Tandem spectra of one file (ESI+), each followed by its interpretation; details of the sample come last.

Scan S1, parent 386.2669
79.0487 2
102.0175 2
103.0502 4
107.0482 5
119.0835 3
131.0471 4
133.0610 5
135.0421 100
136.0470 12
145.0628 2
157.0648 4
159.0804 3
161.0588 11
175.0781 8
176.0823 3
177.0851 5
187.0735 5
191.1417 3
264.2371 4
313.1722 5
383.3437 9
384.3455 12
Best ion formula, uncertain: C24H36NO3+. This scan alone may not settle the call. Some main peaks are unassigned, so the spectrum may be mixed. Observed at 8.2 min.

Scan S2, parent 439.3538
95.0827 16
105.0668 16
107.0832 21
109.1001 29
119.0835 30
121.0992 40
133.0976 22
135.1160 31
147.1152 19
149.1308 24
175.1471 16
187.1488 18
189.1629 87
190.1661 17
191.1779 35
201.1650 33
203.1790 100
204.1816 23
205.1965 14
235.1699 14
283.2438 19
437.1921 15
Ion formula C30H47O2+; adduct and structure open. Observed at 8.3 min.

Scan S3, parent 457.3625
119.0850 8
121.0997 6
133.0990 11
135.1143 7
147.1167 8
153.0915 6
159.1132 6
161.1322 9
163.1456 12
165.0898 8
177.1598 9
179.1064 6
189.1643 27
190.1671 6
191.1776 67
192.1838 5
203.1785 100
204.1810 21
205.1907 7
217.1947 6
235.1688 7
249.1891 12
Low-mass fragments fit 161.1322 C12H17+, 147.1167 C11H15+, 119.0850 C9H11+. Observed at 8.3 min.

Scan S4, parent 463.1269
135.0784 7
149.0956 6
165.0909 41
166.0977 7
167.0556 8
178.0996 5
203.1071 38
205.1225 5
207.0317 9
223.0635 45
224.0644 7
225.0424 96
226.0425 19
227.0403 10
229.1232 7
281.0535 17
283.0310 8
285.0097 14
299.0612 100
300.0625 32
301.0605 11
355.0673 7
Low-mass fragments fit 165.0909 C10H13O2+, 149.0956 C10H13O+. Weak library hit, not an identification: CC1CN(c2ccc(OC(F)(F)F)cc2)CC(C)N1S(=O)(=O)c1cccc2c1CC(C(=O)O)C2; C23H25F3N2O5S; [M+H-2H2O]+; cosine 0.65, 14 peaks. Observed at 8.4 min.

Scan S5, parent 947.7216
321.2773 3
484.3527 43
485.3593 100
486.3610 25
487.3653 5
Best ion formula, uncertain: C58H100NaO8+. This ion alone may not settle the call. Confidence 0.58. Observed at 8.4 min.

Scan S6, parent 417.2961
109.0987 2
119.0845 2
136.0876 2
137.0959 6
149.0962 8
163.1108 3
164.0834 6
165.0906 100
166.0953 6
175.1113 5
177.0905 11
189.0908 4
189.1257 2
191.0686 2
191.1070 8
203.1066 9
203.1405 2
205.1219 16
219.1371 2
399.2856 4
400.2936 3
C26H41O4+; most likely C26H40O4 as [M+H]+. No structure assigned. Confidence 0.77. Observed at 8.7 min.
Peaks:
- 205.1219 C13H17O2+
- 203.1066 C13H15O2+
- 189.0908 C12H13O2+
- 177.0905 C11H13O2+
- 175.1113 C12H15O+
- 165.0906 C10H13O2+
- 149.0962 C10H13O+
- 137.0959 C9H13O+

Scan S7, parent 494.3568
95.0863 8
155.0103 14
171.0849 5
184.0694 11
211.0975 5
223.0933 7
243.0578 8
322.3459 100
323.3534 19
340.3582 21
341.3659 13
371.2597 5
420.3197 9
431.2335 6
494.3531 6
Best ion formula, uncertain: C25H53NO6P+. The call may need more than this one scan. Confidence 0.53. Observed at 8.8 min.
Peaks:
- 494.3531 C25H53NO6P+ precursor
- 322.3459 C22H44N+
- 155.0103 C3H8O5P+

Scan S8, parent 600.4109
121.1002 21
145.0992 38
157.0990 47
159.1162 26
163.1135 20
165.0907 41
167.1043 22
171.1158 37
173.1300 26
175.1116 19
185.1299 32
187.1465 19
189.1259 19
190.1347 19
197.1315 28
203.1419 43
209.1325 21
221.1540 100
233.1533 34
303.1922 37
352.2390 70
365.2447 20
Low-mass fragments fit 171.1158 C13H15+, 159.1162 C12H15+, 121.1002 C9H13+. Observed at 8.8 min.

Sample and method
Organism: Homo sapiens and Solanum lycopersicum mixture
MS platform: maXis
Serum percent: 50
Material: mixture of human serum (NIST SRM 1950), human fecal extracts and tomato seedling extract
Extract: 70/30 methanol/water, SPE Oasis HLB
Project: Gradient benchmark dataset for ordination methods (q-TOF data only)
